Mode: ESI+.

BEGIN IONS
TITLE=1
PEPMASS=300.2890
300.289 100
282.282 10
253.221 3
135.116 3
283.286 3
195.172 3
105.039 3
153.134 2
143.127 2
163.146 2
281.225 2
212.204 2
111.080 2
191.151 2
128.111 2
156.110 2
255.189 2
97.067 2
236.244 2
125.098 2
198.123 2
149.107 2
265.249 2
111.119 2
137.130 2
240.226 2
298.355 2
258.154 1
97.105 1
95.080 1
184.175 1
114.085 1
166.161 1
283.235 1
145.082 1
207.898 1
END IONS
The ion is C18H38NO2+. Retention 7.2 min.

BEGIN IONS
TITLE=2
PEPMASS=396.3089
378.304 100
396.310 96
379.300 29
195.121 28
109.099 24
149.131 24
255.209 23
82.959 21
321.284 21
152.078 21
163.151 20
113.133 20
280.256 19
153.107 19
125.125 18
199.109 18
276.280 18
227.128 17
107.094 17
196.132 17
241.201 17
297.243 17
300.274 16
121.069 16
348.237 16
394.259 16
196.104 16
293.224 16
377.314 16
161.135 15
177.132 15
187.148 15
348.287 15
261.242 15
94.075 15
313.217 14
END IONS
Best ion formula, uncertain: C23H42NO4+. Retention 7.3 min.

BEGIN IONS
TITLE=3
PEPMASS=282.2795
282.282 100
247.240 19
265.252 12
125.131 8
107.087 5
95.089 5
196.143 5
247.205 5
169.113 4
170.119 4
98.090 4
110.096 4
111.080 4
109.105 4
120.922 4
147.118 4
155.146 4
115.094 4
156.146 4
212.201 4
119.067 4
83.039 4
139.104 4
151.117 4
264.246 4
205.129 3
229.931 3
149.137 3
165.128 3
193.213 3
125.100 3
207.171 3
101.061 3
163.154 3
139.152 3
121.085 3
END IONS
Best ion formula, uncertain: C18H36NO+. Retention 7.3 min.

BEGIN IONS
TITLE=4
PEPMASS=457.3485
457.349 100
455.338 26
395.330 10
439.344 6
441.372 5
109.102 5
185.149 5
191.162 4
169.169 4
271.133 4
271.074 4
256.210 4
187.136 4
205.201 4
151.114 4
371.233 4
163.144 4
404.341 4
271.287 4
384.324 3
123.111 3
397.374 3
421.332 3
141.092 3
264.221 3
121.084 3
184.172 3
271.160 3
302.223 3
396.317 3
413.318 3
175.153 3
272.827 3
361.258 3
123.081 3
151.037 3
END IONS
Precursor loses 2 H2O to 421.332. Fragments with one fitting formula: 169.169 C10H21N2+, 109.102 C8H13+. Retention 7.3 min.

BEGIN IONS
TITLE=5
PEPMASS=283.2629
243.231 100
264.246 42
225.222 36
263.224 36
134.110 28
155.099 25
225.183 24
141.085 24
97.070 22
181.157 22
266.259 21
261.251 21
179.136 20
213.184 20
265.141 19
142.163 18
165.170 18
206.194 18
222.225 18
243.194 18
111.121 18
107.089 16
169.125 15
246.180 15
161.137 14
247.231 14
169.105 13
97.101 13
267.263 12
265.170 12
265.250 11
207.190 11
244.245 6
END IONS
Tentatively the lipid FA 18:1 (C18H34O2, [M+H]+). Some main peaks are unassigned, so the spectrum may be mixed. Retention 7.3 min.

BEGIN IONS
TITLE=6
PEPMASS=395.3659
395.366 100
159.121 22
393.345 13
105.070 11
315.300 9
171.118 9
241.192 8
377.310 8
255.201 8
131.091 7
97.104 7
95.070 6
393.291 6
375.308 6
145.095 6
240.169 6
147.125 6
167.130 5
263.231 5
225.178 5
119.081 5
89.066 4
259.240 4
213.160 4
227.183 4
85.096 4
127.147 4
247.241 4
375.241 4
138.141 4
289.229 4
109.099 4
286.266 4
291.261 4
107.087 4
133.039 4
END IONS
Best ion formula, uncertain: C29H47+. This scan alone may not settle the call. Retention 7.3 min.

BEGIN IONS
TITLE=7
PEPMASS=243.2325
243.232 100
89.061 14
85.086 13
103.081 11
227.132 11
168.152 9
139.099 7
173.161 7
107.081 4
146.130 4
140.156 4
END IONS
Best ion formula, uncertain: C15H31O2+. This scan alone may not settle the call. Retention 7.3 min.

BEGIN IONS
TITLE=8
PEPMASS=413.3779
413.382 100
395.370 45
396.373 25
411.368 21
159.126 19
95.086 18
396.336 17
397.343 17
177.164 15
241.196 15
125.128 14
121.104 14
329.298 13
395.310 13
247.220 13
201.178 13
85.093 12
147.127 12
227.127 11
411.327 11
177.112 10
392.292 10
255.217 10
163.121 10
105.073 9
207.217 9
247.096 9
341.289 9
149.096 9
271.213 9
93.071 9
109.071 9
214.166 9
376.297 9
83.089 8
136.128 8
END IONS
Best ion formula, uncertain: C29H49O+. Retention 7.3 min.

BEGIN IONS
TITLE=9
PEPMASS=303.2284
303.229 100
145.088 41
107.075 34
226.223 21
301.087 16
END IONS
Best ion formula, uncertain: C18H32NaO2+. Another ion of the same compound would help confirm this. Retention 7.3 min.

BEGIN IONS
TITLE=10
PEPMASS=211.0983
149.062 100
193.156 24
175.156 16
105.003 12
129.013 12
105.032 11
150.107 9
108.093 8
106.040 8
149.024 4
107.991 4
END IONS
The ion is C11H15O4+. This scan alone may not settle the call. Some main peaks are unassigned, so the spectrum may be mixed. Retention 7.3 min.

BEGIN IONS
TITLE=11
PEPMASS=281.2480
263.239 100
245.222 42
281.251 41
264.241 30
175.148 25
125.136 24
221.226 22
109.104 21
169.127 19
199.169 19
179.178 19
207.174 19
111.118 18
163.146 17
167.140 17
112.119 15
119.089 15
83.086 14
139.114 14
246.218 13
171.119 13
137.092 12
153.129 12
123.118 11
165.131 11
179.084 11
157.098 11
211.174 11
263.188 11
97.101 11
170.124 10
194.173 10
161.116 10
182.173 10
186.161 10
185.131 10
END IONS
The ion is C18H33O2+. Some main peaks are unassigned, so the spectrum may be mixed. Retention 7.3 min.

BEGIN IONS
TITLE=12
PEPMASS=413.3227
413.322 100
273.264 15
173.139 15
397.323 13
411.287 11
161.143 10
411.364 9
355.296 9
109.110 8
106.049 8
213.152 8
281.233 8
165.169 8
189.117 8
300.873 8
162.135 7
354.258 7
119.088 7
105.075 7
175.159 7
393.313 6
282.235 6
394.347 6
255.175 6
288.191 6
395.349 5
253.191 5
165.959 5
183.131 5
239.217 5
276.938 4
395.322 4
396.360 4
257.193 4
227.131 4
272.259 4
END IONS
Best ion formula, uncertain: C22H46NaO5+. Another ion of the same compound would help confirm this. Retention 7.4 min.

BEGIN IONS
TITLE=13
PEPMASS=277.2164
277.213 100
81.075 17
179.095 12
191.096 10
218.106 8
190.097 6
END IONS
Best ion formula, uncertain: C18H29O2+. This scan alone may not settle the call. Retention 7.4 min.

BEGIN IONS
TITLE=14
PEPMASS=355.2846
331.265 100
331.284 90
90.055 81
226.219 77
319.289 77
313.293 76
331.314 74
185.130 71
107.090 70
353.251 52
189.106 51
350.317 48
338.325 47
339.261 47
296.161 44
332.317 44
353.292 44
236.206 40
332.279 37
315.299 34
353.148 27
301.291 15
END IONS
Best ion formula, uncertain: C21H39O4+. This scan alone may not settle the call. Retention 7.4 min.

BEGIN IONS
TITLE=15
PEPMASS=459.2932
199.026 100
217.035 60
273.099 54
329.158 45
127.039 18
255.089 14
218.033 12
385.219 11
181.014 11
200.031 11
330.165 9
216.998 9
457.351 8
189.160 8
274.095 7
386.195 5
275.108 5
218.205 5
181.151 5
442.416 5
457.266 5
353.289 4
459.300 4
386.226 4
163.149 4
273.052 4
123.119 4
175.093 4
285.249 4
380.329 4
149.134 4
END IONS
Ion C24H43O8+, likely [M+H]+ of C24H42O8; structure open. Likely class: Carboxylic acids and derivatives. Retention 7.5 min.
Assigned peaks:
127.039: C6H7O3+
149.134: C11H17+
163.149: C12H19+
181.014: C8H5O5+
217.035: C8H9O7+
273.099: C12H17O7+
329.158: C16H25O7+
385.219: C20H33O7+
459.300: precursor
Possible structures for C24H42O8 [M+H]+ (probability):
tetrabutyl butane-1,2,3,4-tetracarboxylate, CCCCOC(=O)CC(C(=O)OCCCC)C(CC(=O)OCCCC)C(=O)OCCCC: 40%
tetrakis(2-methylpropyl) butane-1,2,3,4-tetracarboxylate, CC(C)COC(=O)CC(C(=O)OCC(C)C)C(CC(=O)OCC(C)C)C(=O)OCC(C)C: 10%
tetrabutan-2-yl butane-1,2,3,4-tetracarboxylate, CCC(C)OC(=O)CC(C(=O)OC(C)CC)C(CC(=O)OC(C)CC)C(=O)OC(C)CC: 4%
tetrabutyl butane-1,2,2,4-tetracarboxylate, CCCCOC(=O)CCC(CC(=O)OCCCC)(C(=O)OCCCC)C(=O)OCCCC: 4%
none of these: 42%

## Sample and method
Sample origin: Homo sapiens
Instrument: maXis
Clinical group: deceased
Method: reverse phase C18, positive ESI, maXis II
Material: skin swab
Treatment: decomposition of donor body outdoors
Extract: 80% methanol
Dataset: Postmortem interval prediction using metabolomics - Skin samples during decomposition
